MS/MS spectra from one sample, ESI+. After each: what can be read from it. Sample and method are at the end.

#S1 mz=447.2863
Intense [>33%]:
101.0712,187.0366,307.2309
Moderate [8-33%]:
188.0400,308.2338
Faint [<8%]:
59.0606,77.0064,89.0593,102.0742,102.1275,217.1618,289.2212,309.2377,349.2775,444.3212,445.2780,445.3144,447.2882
Fragments with one fitting formula: 102.1275 C6H16N+, 101.0712 C4H9N2O+. Eluted at 34.0 min.

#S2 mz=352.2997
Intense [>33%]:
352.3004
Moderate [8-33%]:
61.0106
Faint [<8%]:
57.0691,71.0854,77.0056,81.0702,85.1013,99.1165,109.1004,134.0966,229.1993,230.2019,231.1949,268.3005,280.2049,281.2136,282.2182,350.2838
Fragments with one fitting formula: 134.0966 C9H12N+, 99.1165 C7H15+, 85.1013 C6H13+, 81.0702 C6H9+, 71.0854 C5H11+. Eluted at 33.9 min.

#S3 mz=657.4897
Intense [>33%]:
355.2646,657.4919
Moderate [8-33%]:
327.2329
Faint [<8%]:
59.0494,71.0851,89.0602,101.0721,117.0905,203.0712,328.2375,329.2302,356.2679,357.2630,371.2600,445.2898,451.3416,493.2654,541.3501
No annotation. Eluted at 34.1 min.

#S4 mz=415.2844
Intense [>33%]:
247.0978 [C9H20NaO4S+]
Moderate [8-33%]:
197.1152 [C9H18NaO3+],246.0900,248.1010,415.2860 [C21H44NaO4S+ (precursor)]
Faint [<8%]:
69.0702,81.0313,83.0857,89.0599,97.1013,140.0812,151.0971,169.0844,198.1190,249.0946
Best ion formula, uncertain: C21H44NaO4S+. Eluted at 33.7 min.

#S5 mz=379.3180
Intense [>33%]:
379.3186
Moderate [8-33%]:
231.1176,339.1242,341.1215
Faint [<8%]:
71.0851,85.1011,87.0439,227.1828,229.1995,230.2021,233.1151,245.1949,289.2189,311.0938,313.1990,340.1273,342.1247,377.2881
Fragments with one fitting formula: 85.1011 C6H13+, 71.0851 C5H11+. Eluted at 33.8 min.

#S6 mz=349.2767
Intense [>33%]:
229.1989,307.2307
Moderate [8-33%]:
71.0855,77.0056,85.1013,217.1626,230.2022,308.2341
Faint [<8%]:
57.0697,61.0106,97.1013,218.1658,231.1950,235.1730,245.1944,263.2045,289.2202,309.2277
Ranked ion formulas (unconfirmed): C19H41O3S+ (83% of fragment height). Precursor loses C3H6 to 307.2307. Fragments with one fitting formula: 85.1013 C6H13+, 71.0855 C5H11+. Eluted at 34.0 min.

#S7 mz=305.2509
Intense [>33%]:
71.0854 [C5H11+],77.0056 [C2H5OS+],85.1013 [C6H13+],263.2043 [C14H31O2S+ (loss of C3H6)]
Moderate [8-33%]:
57.0699 [C4H9+],264.2076
Faint [<8%]:
67.0550 [C5H7+],69.0703,72.0891,78.0100,79.0016,83.0857 [C6H11+],90.9753,91.0539,99.1177 [C7H15+],131.9614,265.2067,286.2534
Likely formula C17H36O2S ([M+H]+, ion C17H37O2S+). Eluted at 33.9 min.
Candidates for C17H36O2S [M+H]+, with the chance of each: CCCCCCCCCCCCS(=O)CCOC(C)C (in silico) 0.16 | other 0.84

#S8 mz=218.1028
Intense [>33%]:
116.0529 [C5H10NS+],218.1036 [C10H20NS2+ (precursor)]
Moderate [8-33%]:
57.0699 [C4H9+],59.9900 [CH2NS+],117.0556,172.1156 [C9H18NS+ (loss of CH2S)]
Faint [<8%]:
61.9865,118.0498,158.1535,162.0412 [C6H12NS2+ (loss of C4H8)],163.0470,173.1189,174.1099
Likely formula C10H19NS2 ([M+H]+, ion C10H20NS2+). Eluted at 33.4 min.

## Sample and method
Sample origin: Pseudomonas fluorescens
MS platform: maXis
Preparation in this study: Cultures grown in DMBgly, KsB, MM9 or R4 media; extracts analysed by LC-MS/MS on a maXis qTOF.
Medium: DMBgly
Strain: Pf0-1 LK194 Gac+
Title: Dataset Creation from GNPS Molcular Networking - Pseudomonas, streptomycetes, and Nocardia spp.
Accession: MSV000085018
